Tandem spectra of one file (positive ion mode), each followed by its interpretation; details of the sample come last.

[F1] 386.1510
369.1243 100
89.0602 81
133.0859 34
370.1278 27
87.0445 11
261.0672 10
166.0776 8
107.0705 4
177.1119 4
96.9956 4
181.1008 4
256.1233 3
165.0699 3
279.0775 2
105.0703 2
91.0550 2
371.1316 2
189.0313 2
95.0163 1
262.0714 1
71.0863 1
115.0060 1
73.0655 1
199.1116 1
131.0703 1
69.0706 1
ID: Composition C21H25NO4P+; not identified further. This ion alone may not settle the call. Retention 18.8 min.

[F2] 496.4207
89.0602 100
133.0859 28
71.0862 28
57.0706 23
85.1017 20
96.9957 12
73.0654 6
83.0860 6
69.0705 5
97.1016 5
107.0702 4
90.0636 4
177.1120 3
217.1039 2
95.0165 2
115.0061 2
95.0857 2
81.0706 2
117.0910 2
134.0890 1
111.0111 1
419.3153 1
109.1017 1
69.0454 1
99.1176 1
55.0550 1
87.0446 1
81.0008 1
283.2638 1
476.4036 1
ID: [M+NH4]+ of C26H54O7; a weak lead is 3,6,9,12,15,18-Hexaoxadotriacontan-1-ol, CCCCCCCCCCCCCCOCCOCCOCCOCCOCCOCCO or something close to it. Likely class: Organooxygen compounds. Retention 18.6 min.
Candidates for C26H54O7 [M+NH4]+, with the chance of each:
  0.57 3,6,9,12,15,18-Hexaoxadotriacontan-1-ol, CCCCCCCCCCCCCCOCCOCCOCCOCCOCCOCCO
  0.43 other
Assigned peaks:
  57.0706: C4H9+
  69.0705: C5H9+
  71.0862: C5H11+
  73.0654: C4H9O+
  83.0860: C6H11+
  85.1017: C6H13+
  97.1016: C7H13+
  107.0702: C4H11O3+

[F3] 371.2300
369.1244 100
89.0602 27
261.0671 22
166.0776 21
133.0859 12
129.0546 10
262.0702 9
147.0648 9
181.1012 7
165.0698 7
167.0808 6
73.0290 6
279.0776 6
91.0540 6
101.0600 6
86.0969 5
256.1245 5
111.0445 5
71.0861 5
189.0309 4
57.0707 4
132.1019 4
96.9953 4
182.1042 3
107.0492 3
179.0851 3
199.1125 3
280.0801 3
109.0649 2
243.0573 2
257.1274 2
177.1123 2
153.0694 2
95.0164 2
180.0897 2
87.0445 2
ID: Fragments with one fitting formula: 129.0546 C6H9O3+, 101.0600 C5H9O2+, 91.0540 C7H7+, 89.0602 C4H9O2+, 86.0969 C5H12N+, 73.0290 C3H5O2+. Often a marker: 89.0602 (polyethylene glycol unit); isomers are possible. Retention 18.8 min.

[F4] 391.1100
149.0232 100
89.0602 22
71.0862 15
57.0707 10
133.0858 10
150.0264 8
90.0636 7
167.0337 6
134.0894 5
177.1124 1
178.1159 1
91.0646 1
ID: Fragments with one fitting formula: 89.0602 C4H9O2+, 71.0862 C5H11+. Often a marker: 89.0602 (polyethylene glycol unit); isomers are possible. Retention 18.8 min.

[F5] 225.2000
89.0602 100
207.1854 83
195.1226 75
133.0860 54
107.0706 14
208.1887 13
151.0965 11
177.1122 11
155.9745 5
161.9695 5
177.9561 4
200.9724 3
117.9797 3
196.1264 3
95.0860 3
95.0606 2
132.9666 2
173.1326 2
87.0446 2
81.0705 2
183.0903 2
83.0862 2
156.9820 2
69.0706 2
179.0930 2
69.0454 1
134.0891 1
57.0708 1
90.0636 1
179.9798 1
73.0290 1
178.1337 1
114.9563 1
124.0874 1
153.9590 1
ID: Unknown. Retention 18.6 min.

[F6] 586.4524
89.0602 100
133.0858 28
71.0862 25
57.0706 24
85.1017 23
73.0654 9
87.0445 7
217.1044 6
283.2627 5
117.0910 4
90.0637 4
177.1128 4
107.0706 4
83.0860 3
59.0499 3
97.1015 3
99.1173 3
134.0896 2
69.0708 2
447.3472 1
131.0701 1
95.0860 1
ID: [M+NH4]+ of C29H60O10; a weak lead is CCCCCCCCCCCOCCOCCOCCOCCOCCOCCOCCOCCOCCO or something close to it. Retention 18.8 min.
Candidates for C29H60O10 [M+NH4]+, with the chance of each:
  0.60 CCCCCCCCCCCOCCOCCOCCOCCOCCOCCOCCOCCOCCO
  0.40 other
Assigned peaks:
  57.0706: C4H9+
  71.0862: C5H11+
  73.0654: C4H9O+
  85.1017: C6H13+
  87.0445: C4H7O2+
  89.0602: C4H9O2+
  117.0910: C6H13O2+
  133.0858: C6H13O3+

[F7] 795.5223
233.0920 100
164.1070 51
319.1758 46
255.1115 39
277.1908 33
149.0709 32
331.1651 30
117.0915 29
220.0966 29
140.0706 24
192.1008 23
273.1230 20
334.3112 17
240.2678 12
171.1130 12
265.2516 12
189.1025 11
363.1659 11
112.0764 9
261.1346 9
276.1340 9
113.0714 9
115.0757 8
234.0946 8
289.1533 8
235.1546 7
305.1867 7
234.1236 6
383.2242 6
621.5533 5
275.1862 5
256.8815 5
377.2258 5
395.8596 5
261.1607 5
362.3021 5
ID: Fragments with one fitting formula: 171.1130 C8H15N2O2+, 140.0706 C7H10NO2+, 117.0915 C6H13O2+, 115.0757 C6H11O2+, 113.0714 C5H9N2O+, 112.0764 C6H10NO+. Retention 18.5 min.

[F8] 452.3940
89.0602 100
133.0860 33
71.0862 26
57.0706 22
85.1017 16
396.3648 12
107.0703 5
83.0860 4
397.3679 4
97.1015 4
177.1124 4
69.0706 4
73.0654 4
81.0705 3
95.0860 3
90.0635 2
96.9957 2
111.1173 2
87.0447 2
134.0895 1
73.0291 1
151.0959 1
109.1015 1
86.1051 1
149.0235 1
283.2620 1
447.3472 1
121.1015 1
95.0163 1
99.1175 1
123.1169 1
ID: [M+NH4]+ of C24H50O6; a weak lead is CCCCCCCCCCCCCCOCCOCCOCCOCCOCCO or something close to it. Likely class: Organooxygen compounds. Retention 18.6 min.
Candidates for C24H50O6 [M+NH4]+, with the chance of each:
  0.53 CCCCCCCCCCCCCCOCCOCCOCCOCCOCCO
  0.47 other
Assigned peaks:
  57.0706: C4H9+
  69.0706: C5H9+
  71.0862: C5H11+
  83.0860: C6H11+
  85.1017: C6H13+
  97.1015: C7H13+
  107.0703: C4H11O3+

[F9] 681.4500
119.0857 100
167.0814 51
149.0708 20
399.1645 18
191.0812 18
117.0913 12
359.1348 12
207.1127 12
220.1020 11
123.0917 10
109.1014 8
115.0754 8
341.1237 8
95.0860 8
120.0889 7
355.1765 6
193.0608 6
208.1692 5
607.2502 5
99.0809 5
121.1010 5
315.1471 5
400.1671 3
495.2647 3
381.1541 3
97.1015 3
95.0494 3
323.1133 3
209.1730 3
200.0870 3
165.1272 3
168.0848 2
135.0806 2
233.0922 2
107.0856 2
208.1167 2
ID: Fragments with one fitting formula: 123.0917 C7H11N2+, 119.0857 C9H11+, 117.0913 C6H13O2+, 115.0754 C6H11O2+, 109.1014 C8H13+, 99.0809 C6H11O+, 95.0860 C7H11+. Retention 18.5 min.

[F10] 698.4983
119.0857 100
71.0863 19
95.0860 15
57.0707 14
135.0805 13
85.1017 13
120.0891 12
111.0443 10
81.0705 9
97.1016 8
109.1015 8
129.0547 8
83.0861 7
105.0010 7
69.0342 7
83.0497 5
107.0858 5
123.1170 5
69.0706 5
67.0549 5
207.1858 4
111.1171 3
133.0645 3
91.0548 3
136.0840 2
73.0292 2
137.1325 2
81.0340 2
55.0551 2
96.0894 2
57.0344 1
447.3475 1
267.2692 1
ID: Best ion formula, uncertain: C42H68NO7+. Retention 18.5 min.
Candidates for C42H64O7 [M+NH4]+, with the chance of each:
  0.14 CCCCCCCCCCCCCCCCCC(=O)OCC(O)C1OC(c2ccc(C)c(C)c2)OC2COC(c3ccc(C)c(C)c3)OC21
  0.86 other
Assigned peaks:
  57.0707: C4H9+
  67.0549: C5H7+
  69.0342: C4H5O+
  69.0706: C5H9+
  71.0863: C5H11+
  81.0705: C6H9+
  83.0497: C5H7O+
  83.0861: C6H11+
  85.1017: C6H13+
  95.0860: C7H11+
  97.1016: C7H13+
  107.0858: C8H11+
  109.1015: C8H13+
  111.0443: C6H7O2+
  119.0857: C9H11+
  123.1170: C9H15+
  129.0547: C6H9O3+
  135.0805: C9H11O+

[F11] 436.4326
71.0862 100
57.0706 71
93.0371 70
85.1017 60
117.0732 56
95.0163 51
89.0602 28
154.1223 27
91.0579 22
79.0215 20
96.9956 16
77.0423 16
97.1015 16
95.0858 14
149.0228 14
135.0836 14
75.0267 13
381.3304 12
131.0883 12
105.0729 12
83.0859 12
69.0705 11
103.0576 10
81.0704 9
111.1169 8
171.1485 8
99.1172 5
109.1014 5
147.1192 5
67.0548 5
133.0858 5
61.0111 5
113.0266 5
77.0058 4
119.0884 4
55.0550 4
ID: Fragments with one fitting formula: 111.1169 C8H15+, 109.1014 C8H13+, 99.1172 C7H15+, 97.1015 C7H13+, 95.0858 C7H11+, 89.0602 C4H9O2+, 85.1017 C6H13+, 83.0859 C6H11+, 81.0704 C6H9+, 71.0862 C5H11+, 69.0705 C5H9+, 57.0706 C4H9+. Often a marker: 89.0602 (polyethylene glycol unit); isomers are possible. Retention 18.5 min.

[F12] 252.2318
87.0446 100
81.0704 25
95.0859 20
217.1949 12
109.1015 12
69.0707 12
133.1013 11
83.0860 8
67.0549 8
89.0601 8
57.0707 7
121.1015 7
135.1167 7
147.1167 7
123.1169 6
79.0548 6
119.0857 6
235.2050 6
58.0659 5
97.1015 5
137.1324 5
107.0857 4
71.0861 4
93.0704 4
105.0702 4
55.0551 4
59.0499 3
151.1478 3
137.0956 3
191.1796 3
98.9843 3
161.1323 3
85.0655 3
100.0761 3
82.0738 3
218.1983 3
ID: Best ion formula, uncertain: C16H30NO+. Much of the strong signal is not assigned to this ion. Retention 18.5 min.

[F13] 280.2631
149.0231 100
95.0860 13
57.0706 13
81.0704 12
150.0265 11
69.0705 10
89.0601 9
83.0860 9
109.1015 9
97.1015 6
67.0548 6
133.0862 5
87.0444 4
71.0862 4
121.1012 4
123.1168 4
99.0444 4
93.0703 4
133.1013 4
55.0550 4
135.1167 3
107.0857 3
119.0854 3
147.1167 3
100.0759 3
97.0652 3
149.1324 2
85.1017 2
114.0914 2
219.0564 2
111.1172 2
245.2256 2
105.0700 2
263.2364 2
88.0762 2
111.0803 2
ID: Composition C18H34NO+; not identified further. Much of the strong signal is not assigned to this ion. Retention 18.4 min.

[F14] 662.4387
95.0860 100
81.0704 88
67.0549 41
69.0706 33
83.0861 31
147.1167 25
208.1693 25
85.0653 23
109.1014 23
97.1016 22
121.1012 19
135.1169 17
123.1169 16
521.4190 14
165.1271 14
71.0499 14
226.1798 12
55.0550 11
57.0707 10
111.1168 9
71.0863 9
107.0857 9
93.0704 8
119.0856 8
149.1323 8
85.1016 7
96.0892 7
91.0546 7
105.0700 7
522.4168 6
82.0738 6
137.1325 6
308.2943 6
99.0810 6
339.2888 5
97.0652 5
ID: Best ion formula, uncertain: C34H65NO9P+. Retention 18.5 min.
Assigned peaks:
  55.0550: C4H7+
  57.0707: C4H9+
  67.0549: C5H7+
  69.0706: C5H9+
  71.0499: C4H7O+
  71.0863: C5H11+
  81.0704: C6H9+
  83.0861: C6H11+
  85.0653: C5H9O+
  85.1016: C6H13+
  91.0546: C7H7+
  93.0704: C7H9+
  95.0860: C7H11+
  97.0652: C6H9O+
  97.1016: C7H13+
  99.0810: C6H11O+
  105.0700: C8H9+
  107.0857: C8H11+
  109.1014: C8H13+
  111.1168: C8H15+
  119.0856: C9H11+
  121.1012: C9H13+
  123.1169: C9H15+
  135.1169: C10H15+
  137.1325: C10H17+
  147.1167: C11H15+
  149.1323: C11H17+
  165.1271: C11H17O+
  522.4168: C31H56NO5+ loss of C3H9O4P

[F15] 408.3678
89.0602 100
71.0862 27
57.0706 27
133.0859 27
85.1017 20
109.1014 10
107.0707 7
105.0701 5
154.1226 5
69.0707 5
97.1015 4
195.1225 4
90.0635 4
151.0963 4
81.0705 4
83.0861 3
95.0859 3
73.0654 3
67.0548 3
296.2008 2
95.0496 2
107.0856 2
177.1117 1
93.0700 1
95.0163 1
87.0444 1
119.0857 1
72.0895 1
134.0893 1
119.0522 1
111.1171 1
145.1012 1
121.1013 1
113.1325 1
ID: [M+NH4]+ of C22H46O5; a weak lead is 2-[2-[2-(2-tetradecoxyethoxy)ethoxy]ethoxy]ethanol, CCCCCCCCCCCCCCOCCOCCOCCOCCO or something close to it. Likely class: Organooxygen compounds. Retention 18.7 min.
Candidates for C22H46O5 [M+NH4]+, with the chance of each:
  0.55 2-[2-[2-(2-tetradecoxyethoxy)ethoxy]ethoxy]ethanol, CCCCCCCCCCCCCCOCCOCCOCCOCCO
  0.45 other
Assigned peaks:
  57.0706: C4H9+
  69.0707: C5H9+
  71.0862: C5H11+
  85.1017: C6H13+
  97.1015: C7H13+
  105.0701: C8H9+
  107.0707: C4H11O3+
  109.1014: C8H13+
  154.1226: C9H16NO+
  195.1225: C8H19O5+

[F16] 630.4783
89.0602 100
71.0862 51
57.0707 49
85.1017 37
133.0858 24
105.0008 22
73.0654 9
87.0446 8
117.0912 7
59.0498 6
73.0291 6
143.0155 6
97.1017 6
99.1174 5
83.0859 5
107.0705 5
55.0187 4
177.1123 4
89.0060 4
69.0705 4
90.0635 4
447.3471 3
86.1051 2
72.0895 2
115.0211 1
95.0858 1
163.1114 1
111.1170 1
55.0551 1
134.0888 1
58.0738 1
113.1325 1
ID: [M+NH4]+ of C31H64O11; a weak lead is CCCCCCCCCCCOCCOCCOCCOCCOCCOCCOCCOCCOCCOCCO or something close to it. Likely class: Organooxygen compounds. Retention 18.8 min.
Candidates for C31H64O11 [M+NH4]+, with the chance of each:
  0.58 CCCCCCCCCCCOCCOCCOCCOCCOCCOCCOCCOCCOCCOCCO
  0.42 other
Assigned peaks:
  55.0187: C3H3O+
  57.0707: C4H9+
  59.0498: C3H7O+
  69.0705: C5H9+
  71.0862: C5H11+
  73.0291: C3H5O2+
  73.0654: C4H9O+
  83.0859: C6H11+
  85.1017: C6H13+
  87.0446: C4H7O2+
  89.0602: C4H9O2+
  97.1017: C7H13+
  99.1174: C7H15+
  107.0705: C4H11O3+
  117.0912: C6H13O2+
  133.0858: C6H13O3+
  177.1123: C8H17O4+

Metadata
Organism: Theonella swinhoei
Acquired on: Q Exactive
Preparation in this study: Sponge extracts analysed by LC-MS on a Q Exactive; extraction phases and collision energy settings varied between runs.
Title: Theonella swinhoei (white chemotype)
Accession: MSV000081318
